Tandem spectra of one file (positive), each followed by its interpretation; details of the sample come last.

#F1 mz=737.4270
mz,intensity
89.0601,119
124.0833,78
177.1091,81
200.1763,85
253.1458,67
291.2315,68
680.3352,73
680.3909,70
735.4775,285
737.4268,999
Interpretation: By mass alone: 89.0601 C4H9O2+. It comes off at 5.7 min.

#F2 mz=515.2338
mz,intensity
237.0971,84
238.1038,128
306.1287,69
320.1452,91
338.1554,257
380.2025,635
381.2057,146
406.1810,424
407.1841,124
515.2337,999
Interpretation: Ion C31H32FN2O4+, likely [M+H]+ of C31H31FN2O4; structure open. It comes off at 5.7 min.
Candidates for C31H31FN2O4 [M+H]+, with the chance of each: CC(C)c1c(C(=O)Nc2ccc(O)cc2)c(-c2ccccc2)c(-c2ccc(F)cc2)n1CCCCC(=O)O (in silico), p=16%; other, p=84%
Peak assignments: 238.1038 C16H13FN+; 306.1287 C23H16N+; 406.1810 C28H24NO2+ (C3H8FNO2 lost); 515.2337 precursor

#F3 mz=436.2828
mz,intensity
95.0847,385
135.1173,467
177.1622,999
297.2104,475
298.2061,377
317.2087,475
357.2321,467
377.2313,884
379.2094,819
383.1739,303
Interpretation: Ion formula probably C21H43NO6P+. It comes off at 5.8 min.

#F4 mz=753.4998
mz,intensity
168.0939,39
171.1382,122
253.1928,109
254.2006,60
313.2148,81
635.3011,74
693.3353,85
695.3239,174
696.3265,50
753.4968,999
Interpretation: Ion formula probably C36H74NaO14+. Another ion of the same compound would help confirm this. It comes off at 5.8 min.

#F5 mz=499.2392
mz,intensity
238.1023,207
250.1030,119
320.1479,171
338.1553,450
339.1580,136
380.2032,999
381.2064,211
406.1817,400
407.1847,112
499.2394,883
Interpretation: [M+H]+ of C31H31FN2O3, probably CC(C)c1c(C(=O)Nc2ccccc2)c(-c2ccccc2)c(-c2ccc(F)cc2)n1CCCCC(=O)O. It comes off at 5.9 min.
Candidates for C31H31FN2O3 [M+H]+, with the chance of each: CC(C)c1c(C(=O)Nc2ccccc2)c(-c2ccccc2)c(-c2ccc(F)cc2)n1CCCCC(=O)O, p=73%; other, p=27%
Peak assignments: 250.1030 C17H13FN+; 499.2394 precursor

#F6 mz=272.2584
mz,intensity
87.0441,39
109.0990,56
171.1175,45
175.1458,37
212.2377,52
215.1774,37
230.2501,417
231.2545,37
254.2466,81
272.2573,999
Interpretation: Mass differences fit C2H4O2 to 212.2377. By mass alone: 87.0441 C4H7O2+. It comes off at 6.0 min.

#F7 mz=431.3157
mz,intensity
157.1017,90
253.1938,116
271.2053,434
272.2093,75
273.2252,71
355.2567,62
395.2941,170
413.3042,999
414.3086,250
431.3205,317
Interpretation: The ion is C27H43O4+. It comes off at 6.1 min.

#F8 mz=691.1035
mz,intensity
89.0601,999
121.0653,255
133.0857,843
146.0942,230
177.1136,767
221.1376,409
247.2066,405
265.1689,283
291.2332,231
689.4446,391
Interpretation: By mass alone: 121.0653 C8H9O+, 89.0601 C4H9O2+. It comes off at 6.1 min.

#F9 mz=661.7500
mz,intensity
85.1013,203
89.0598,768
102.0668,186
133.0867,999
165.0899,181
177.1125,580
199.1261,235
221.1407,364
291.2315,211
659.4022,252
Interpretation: By mass alone: 102.0668 C3H8N3O+, 89.0598 C4H9O2+, 85.1013 C6H13+. It comes off at 6.1 min.

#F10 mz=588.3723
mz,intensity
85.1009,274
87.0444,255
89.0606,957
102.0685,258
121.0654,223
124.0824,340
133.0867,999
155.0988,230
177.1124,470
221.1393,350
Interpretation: By mass alone: 121.0654 C8H9O+, 89.0606 C4H9O2+, 87.0444 C4H7O2+, 85.1009 C6H13+. It comes off at 6.1 min.

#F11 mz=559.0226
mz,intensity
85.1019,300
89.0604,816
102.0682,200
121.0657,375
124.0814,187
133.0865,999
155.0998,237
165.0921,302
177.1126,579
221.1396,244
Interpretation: By mass alone: 165.0921 C10H13O2+, 121.0657 C8H9O+, 89.0604 C4H9O2+, 85.1019 C6H13+. It comes off at 6.2 min.

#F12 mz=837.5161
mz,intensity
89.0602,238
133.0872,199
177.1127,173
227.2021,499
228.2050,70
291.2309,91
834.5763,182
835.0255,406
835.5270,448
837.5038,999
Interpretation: By mass alone: 89.0602 C4H9O2+. It comes off at 6.2 min.

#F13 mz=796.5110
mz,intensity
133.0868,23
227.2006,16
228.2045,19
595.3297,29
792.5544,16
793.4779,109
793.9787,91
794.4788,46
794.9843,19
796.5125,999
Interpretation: No confident match or formula. It comes off at 6.2 min.

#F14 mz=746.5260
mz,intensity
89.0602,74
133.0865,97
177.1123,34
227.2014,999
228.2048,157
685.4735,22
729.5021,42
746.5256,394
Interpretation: [M+NH4]+ of C36H72O14; probably CCCCCCCCCCCC(=O)OCCOCCOCCOCCOCCOCCOCCOCCOCCOCCOCCOCCO or a near isomer. Class: Fatty Acyls. It comes off at 6.2 min.
Candidates for C36H72O14 [M+NH4]+, with the chance of each: CCCCCCCCCCCC(=O)OCCOCCOCCOCCOCCOCCOCCOCCOCCOCCOCCOCCO, p=72%; other, p=28%
Peak assignments: 89.0602 C4H9O2+; 227.2014 C14H27O2+; 729.5021 C36H73O14+ (NH3 lost); 746.5256 precursor

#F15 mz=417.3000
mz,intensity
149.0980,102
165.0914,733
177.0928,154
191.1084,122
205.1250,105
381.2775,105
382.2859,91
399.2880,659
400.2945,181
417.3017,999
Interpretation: The ion is C26H41O4+. This scan alone may not settle the call. It comes off at 6.5 min.

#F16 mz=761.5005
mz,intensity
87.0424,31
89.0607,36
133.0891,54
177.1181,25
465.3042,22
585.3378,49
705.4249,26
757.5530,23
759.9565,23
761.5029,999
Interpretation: Ion formula probably C38H74NaO13+. Another ion of the same compound would help confirm this. It comes off at 6.7 min.

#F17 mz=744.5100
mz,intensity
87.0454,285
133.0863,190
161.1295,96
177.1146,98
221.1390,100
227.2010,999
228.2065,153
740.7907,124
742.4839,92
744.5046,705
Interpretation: By mass alone: 161.1295 C7H17N2O2+. It comes off at 6.7 min.

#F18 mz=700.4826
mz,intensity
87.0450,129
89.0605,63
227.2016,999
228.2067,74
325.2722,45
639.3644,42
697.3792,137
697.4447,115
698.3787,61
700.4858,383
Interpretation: Tentatively CCCCCCCCCCCC(=O)OCCOCCOCCOCCOCCOCCOCCOCCOCCOCCOC(C)=O or a related isomer (C34H66O13, [M+NH4]+). This scan alone may not settle the call. It comes off at 6.7 min.
Candidates for C34H66O13 [M+NH4]+, with the chance of each: CCCCCCCCCCCC(=O)OCCOCCOCCOCCOCCOCCOCCOCCOCCOCCOC(C)=O, p=65%; CCCCCCCCCCCC(=O)OCCOCCOCCOCCOCCOCCOCCOCCOCCOCCC(=O)OC, p=3%; other, p=32%
Peak assignments: 87.0450 C4H7O2+; 89.0605 C4H9O2+; 227.2016 C14H27O2+; 700.4858 precursor

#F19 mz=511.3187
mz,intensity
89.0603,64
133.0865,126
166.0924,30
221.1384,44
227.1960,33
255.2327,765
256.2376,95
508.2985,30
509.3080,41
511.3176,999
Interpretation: By mass alone: 89.0603 C4H9O2+. It comes off at 6.7 min.

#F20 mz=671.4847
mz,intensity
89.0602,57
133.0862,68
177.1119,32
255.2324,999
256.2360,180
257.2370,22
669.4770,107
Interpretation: Ion formula probably C36H72KO8+. It comes off at 6.9 min.
Candidates for C36H72O8 [M+K]+, with the chance of each: CCCCCCCCCCCCCC(=O)OCCOCCOCCOCCOCCOCCOCCCCCCCCCC (in silico), p=17%; other, p=83%
Peak assignments: 255.2324 C16H31O2+

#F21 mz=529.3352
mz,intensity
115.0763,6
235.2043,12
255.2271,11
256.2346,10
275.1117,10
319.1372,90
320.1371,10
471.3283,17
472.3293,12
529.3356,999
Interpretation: Ion formula probably C26H50NaO9+. This scan alone may not settle the call. It comes off at 6.9 min.
Peak assignments: 115.0763 C6H11O2+; 235.2043 C14H28NaO+; 275.1117 C10H20NaO7+; 319.1372 C12H24NaO8+; 529.3356 precursor

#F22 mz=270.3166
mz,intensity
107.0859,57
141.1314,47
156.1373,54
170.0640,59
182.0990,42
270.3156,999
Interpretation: The ion is C18H40N+. This scan alone may not settle the call. It comes off at 7.1 min.

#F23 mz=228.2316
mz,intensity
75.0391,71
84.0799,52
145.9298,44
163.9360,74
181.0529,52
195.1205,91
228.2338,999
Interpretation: The ion is C14H30NO+. This scan alone may not settle the call. It comes off at 7.2 min.

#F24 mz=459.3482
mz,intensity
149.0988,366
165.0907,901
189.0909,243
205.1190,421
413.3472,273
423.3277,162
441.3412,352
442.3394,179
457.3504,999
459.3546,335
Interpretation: Ion formula probably C29H47O4+. It comes off at 7.3 min.

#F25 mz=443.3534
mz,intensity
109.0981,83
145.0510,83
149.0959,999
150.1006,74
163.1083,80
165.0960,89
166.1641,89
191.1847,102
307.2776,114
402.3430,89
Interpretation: Ion formula probably C29H47O3+. It comes off at 7.4 min.
Peak assignments: 149.0959 C10H13O+

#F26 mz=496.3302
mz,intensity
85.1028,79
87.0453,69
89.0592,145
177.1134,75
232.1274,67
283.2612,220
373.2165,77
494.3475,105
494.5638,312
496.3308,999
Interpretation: No confident match or formula. It comes off at 7.7 min.

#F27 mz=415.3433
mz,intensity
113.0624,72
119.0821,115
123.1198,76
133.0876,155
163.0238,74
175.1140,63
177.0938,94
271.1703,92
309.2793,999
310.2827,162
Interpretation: Tentatively 2-[2-(2-hydroxyethoxy)ethoxy]ethyl (Z)-octadec-9-enoate, CCCCCCCCC=CCCCCCCCC(=O)OCCOCCOCCO or a related isomer (C24H46O5, [M+H]+). Class: Fatty Acyls. This scan alone may not settle the call. It comes off at 7.7 min.
Candidates for C24H46O5 [M+H]+, with the chance of each: 2-[2-(2-hydroxyethoxy)ethoxy]ethyl (Z)-octadec-9-enoate, CCCCCCCCC=CCCCCCCCC(=O)OCCOCCOCCO, p=55%; other, p=45%
Peak assignments: 309.2793 C20H37O2+ (C4H10O3 lost)

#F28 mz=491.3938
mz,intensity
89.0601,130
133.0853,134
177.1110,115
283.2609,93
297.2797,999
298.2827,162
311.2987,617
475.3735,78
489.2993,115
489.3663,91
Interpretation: The ion is C27H55O7+. This scan alone may not settle the call. It comes off at 7.9 min.

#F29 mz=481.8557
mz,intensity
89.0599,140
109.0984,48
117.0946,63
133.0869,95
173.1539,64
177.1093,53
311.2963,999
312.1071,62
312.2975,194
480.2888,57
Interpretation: By mass alone: 89.0599 C4H9O2+. It comes off at 7.9 min.

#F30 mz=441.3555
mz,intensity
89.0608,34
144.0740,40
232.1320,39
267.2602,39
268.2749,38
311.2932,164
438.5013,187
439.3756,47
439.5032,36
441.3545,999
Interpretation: Ion formula probably C24H50NaO5+. Another ion of the same compound would help confirm this. It comes off at 7.9 min.

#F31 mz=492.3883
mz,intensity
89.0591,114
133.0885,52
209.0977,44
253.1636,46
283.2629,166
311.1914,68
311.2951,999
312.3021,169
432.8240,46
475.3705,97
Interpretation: Ion formula probably C26H54NO7+. Another ion of the same compound would help confirm this. It comes off at 8.0 min.
Peak assignments: 311.2951 C20H39O2+ (C6H15NO5 lost)

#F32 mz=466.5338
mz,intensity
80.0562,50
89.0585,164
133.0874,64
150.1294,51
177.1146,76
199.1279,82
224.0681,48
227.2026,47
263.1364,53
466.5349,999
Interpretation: Ion formula probably C32H68N+. This scan alone may not settle the call. It comes off at 8.2 min.

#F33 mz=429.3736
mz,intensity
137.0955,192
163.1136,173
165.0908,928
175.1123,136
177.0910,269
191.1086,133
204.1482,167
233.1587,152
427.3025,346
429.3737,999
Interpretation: The ion is C29H49O2+. It comes off at 8.3 min.

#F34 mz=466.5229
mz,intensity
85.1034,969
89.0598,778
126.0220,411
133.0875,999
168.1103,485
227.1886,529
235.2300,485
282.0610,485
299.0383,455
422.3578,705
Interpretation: By mass alone: 89.0598 C4H9O2+. It comes off at 8.3 min.

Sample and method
Species: Homo sapiens
Instrument: maXis impact HD
Preparation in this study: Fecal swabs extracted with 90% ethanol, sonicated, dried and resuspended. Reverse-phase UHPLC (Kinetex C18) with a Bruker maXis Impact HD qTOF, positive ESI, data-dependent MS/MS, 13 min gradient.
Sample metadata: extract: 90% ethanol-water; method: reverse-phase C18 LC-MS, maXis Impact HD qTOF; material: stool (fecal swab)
Title: American Gut Phase 1 - Metabolomics
Tags: human, stool, fecal, metabolome
